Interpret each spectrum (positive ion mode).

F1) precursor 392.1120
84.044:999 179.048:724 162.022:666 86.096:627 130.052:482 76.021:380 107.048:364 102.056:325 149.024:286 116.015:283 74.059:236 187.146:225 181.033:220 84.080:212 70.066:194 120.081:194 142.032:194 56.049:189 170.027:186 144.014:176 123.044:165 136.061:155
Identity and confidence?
Tentative composition C14H22N3O8S+. Confidence 0.60. Eluted at 4.5 min.
Fragment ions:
m/z 56.049 C3H6N+
m/z 70.066 C4H8N+
m/z 76.021 C2H6NS+
m/z 84.044 C4H6NO+
m/z 86.096 C5H12N+
m/z 107.048 C5H5N3+•
m/z 120.081 C8H10N+
m/z 123.044 C7H7O2+
m/z 130.052 C8H6N2+•
m/z 136.061 C4H10NO4+
m/z 142.032 C6H8NOS+
m/z 144.014 CH6NO7+
m/z 149.024 C8H5O3+
m/z 162.022 C5H8NO3S+
m/z 170.027 C7H8NO2S+
m/z 181.033 C9H9O2S+
Chance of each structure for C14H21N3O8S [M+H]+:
CC(=O)CC(=O)NC(CCC(=O)NC(CS)C(=O)NCC(=O)O)C(=O)O: 0.14
CC(=O)NC(CCC(=O)NC(CSC(C)=O)C(=O)NCC(=O)O)C(=O)O: 0.06
other: 0.80

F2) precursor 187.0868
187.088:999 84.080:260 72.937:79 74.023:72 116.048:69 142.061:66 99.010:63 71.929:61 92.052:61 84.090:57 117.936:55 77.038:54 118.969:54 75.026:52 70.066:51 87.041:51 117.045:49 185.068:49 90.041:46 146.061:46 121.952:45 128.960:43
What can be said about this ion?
Tentative composition C11H11N2O+. This scan alone may not settle the call. Eluted at 4.5 min.

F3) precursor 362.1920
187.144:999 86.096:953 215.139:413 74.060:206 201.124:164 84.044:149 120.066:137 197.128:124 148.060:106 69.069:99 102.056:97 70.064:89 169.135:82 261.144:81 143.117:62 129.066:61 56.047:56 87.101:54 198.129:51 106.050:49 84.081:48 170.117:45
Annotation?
[M+H]+ of C15H27N3O7; a weak lead is Thr-Ile-Glu, CCC(C)C(NC(=O)C(N)C(C)O)C(=O)NC(CCC(=O)O)C(=O)O or something close to it. Confidence 0.52. Eluted at 4.6 min.
Fragment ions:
m/z 69.069 C5H9+
m/z 70.064 C4H8N+
m/z 74.060 C3H8NO+
m/z 84.044 C4H6NO+
m/z 84.081 C5H10N+
m/z 86.096 C5H12N+
m/z 102.056 C4H8NO2+
m/z 106.050 C3H8NO3+
m/z 120.066 C4H10NO3+
m/z 129.066 C5H9N2O2+
m/z 143.117 C7H15N2O+
m/z 148.060 C5H10NO4+
m/z 170.117 C9H16NO2+
m/z 187.144 C9H19N2O2+
m/z 197.128 C10H17N2O2+
m/z 201.124 C9H17N2O3+
m/z 215.139 C10H19N2O3+
m/z 261.144 C11H21N2O5+
Chance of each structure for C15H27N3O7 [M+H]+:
Thr-Ile-Glu, CCC(C)C(NC(=O)C(N)C(C)O)C(=O)NC(CCC(=O)O)C(=O)O: 0.41
other: 0.59

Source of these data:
Organism: Pseudomonas aeruginosa
Instrument: timsTOF Pro
Preparation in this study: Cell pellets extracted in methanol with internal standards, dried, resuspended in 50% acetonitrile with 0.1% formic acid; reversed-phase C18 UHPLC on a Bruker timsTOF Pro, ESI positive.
Extract: methanol
Method: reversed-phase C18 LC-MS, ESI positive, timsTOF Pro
Material: bacterial cell pellet
Medium: LB medium
Strain: isolate ESP088
Time: grown to OD600 about 2
Project: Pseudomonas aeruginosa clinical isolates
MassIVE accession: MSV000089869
